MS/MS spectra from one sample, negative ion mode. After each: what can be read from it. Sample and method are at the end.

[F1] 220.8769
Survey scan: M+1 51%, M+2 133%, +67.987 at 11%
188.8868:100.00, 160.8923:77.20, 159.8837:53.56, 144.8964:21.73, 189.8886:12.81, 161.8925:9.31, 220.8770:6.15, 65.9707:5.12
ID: Likely inorganic or metal-containing ion. Estimated probability 0.80. It comes off at 18.4 min. Energy setting: 21.5.

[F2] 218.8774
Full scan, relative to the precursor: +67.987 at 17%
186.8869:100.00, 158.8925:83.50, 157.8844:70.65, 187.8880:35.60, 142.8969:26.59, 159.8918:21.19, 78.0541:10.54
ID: Likely inorganic or metal-containing ion. Estimated probability 0.80. It comes off at 18.4 min. Energy setting: 21.5.

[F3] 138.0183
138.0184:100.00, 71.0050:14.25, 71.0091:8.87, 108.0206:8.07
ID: Likely inorganic or metal-containing ion. This scan alone may not settle the call. Estimated probability 0.78. It comes off at 18.4 min. Energy setting: 21.5.

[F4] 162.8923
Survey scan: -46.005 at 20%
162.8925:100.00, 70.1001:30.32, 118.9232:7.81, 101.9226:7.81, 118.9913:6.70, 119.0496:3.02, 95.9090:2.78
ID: Likely inorganic or metal-containing ion. This scan alone may not settle the call. Estimated probability 0.78. It comes off at 18.4 min. Energy setting: 21.5.

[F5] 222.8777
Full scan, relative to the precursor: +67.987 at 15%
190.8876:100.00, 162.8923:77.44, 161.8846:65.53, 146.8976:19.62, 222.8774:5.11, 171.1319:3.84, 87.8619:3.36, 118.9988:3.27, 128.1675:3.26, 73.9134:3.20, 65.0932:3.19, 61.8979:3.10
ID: Likely inorganic or metal-containing ion. Estimated probability 0.80. It comes off at 18.4 min. Energy setting: 21.5.

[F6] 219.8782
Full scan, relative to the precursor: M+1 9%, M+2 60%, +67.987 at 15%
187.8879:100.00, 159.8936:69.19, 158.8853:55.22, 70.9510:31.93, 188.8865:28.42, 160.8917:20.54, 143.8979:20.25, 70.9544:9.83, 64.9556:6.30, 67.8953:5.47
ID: Likely inorganic or metal-containing ion. Estimated probability 0.80. It comes off at 18.4 min. Energy setting: 21.5.

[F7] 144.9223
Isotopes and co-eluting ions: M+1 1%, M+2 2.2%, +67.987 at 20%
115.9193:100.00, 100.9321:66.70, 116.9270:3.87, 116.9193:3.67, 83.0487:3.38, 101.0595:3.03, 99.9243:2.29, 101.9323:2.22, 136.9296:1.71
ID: Likely inorganic or metal-containing ion. Estimated probability 0.80. It comes off at 18.5 min. Energy setting: 21.5.

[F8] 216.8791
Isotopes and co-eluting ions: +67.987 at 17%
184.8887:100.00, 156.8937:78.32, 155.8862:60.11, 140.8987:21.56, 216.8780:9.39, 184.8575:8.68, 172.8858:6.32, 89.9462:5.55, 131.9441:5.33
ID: Likely inorganic or metal-containing ion. Estimated probability 0.80. It comes off at 18.5 min. Energy setting: 21.5.

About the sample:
Species: Solanum lycopersicum
Mass spectrometer: Thermo Q Exactive Plus Orbitrap
Material: roots
Strain: Moneymaker
Extract: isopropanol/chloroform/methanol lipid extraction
Treatment: control (no waterlogging)
Method: C30 reversed phase, negative mode
Study: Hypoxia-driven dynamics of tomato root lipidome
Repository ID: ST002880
